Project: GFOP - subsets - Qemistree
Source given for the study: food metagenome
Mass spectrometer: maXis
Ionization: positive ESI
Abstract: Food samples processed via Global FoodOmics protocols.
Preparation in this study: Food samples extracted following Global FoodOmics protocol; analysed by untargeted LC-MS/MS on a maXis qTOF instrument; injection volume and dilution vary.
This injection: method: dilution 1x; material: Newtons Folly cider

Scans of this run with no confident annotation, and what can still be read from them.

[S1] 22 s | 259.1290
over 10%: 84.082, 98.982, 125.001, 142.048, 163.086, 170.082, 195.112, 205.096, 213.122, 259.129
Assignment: C11H19N2O5+; most likely C11H18N2O5 as [M+H]+. No structure assigned. Likely class: Carboxylic acids and derivatives.
Peak assignments: 259.129 C11H19N2O5+ (precursor); 213.122 C10H17N2O3+ (CH2O2 lost); 205.096 C11H13N2O2+ (3 H2O lost); 195.112 C10H15N2O2+ (CH2O2 + H2O lost); 170.082 C8H12NO3+ (C3H7NO2 lost); 163.086 C9H11N2O+ (C2H8O4 lost)
Chance of each structure for C11H18N2O5 [M+H]+: Pyrosaccharopine, NC(CCCCN1C(=O)CCC1C(=O)O)C(=O)O: 0.10; gamma-L-Glutamyl-L-pipecolic acid, NC(CCC(=O)N1CCCCC1C(=O)O)C(=O)O: 0.04; other: 0.86

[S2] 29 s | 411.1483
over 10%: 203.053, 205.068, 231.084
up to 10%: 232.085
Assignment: Tentative formulas, best first: C21H23N4O3S+, score 0.35. Losses from the precursor: C6H12O6 to 231.084.

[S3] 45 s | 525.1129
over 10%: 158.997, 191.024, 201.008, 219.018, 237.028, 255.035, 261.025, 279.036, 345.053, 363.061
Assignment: Losses from the precursor: C6H10O5 to 363.061, C12H20O10 to 201.008.

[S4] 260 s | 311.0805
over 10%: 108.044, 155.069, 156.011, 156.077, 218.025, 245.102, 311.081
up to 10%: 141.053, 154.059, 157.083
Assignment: [M+H]+ of C12H14N4O4S, probably Sulfadimethoxine, COc1cc(NS(=O)(=O)c2ccc(N)cc2)nc(OC)n1. Likely class: Benzene and substituted derivatives.
Peak assignments: 311.081 C12H15N4O4S+ (precursor); 245.102 C12H13N4O2+ (H2O2S lost); 218.025 C9H6N4OS+•; 156.077 C6H10N3O2+ (*Nc1cc(OC)nc(OC)n1); 156.011 C6H6NO2S+ (*S(=O)(=O)c1ccc(N)cc1); 155.069 C6H9N3O2+•; 108.044 C6H6NO+
Chance of each structure for C12H14N4O4S [M+H]+: Sulfadimethoxine, COc1cc(NS(=O)(=O)c2ccc(N)cc2)nc(OC)n1: 0.78; sulphamoprine, COc1cc(OC)nc(NS(=O)(=O)c2ccc(N)cc2)n1: 0.09; Sulfadoxine, COc1ncnc(NS(=O)(=O)c2ccc(N)cc2)c1OC: 0.05; other: 0.08

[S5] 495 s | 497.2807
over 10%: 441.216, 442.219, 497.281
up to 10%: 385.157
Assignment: Tentatively bis(2,4-ditert-butylphenyl) hydrogen phosphate, CC(C)(C)c1ccc(OP(=O)(O)Oc2ccc(C(C)(C)C)cc2C(C)(C)C)c(C(C)(C)C)c1 (C28H43O4P, [M+Na]+). Likely class: Organic phosphoric acids and derivatives. This ion alone may not settle the call.
Peak assignments: 497.281 C28H43NaO4P+ (precursor); 441.216 C24H35NaO4P+ (C4H8 lost)

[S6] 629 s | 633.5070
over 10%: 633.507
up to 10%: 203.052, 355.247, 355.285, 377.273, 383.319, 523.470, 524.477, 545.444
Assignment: C37H70NaO6+; most likely C37H70O6 as [M+Na]+. No structure assigned. Likely class: Glycerolipids.
Peak assignments: 633.507 C37H70NaO6+ (precursor); 355.285 C21H39O4+; 203.052 C6H12NaO6+

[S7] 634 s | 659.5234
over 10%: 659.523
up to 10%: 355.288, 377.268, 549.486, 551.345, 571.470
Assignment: Ion formula C39H72NaO6+; adduct and structure open. Likely class: Glycerolipids.

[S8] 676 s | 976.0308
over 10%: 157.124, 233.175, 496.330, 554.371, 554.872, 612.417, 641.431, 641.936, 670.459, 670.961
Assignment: No annotation.

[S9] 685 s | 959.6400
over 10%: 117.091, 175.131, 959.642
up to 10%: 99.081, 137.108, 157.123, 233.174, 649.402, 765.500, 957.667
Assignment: Low-mass fragments fit 157.123 C9H17O2+, 137.108 C8H13N2+.

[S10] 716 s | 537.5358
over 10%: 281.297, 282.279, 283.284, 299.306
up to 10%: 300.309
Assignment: [M+H]+ of C34H68N2O2; a weak lead is N-[2-(hexadecanoylamino)ethyl]hexadecanamide, CCCCCCCCCCCCCCCC(=O)NCCNC(=O)CCCCCCCCCCCCCCC or something close to it. Likely class: Fatty Acyls.
Peak assignments: 299.306 C18H39N2O+; 282.279 C18H36NO+; 281.297 C18H37N2+
Chance of each structure for C34H68N2O2 [M+H]+: N-[2-(hexadecanoylamino)ethyl]hexadecanamide, CCCCCCCCCCCCCCCC(=O)NCCNC(=O)CCCCCCCCCCCCCCC: 0.68; other: 0.32

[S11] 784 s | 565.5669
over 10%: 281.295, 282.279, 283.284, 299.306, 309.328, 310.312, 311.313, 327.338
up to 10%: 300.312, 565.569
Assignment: [M+H]+ of C36H72N2O2; a weak lead is N-[2-(hexadecanoylamino)ethyl]octadecanamide, CCCCCCCCCCCCCCCCCC(=O)NCCNC(=O)CCCCCCCCCCCCCCC or something close to it. Likely class: Fatty Acyls.
Peak assignments: 565.569 C36H73N2O2+ (precursor); 327.338 C20H43N2O+; 310.312 C20H40NO+; 309.328 C20H41N2+; 299.306 C18H39N2O+; 282.279 C18H36NO+; 281.295 C18H37N2+
Chance of each structure for C36H72N2O2 [M+H]+: N-[2-(hexadecanoylamino)ethyl]octadecanamide, CCCCCCCCCCCCCCCCCC(=O)NCCNC(=O)CCCCCCCCCCCCCCC: 0.63; other: 0.37

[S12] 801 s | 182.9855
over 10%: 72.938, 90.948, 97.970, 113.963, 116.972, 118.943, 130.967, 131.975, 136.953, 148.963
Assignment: Likely inorganic or metal-containing ion.
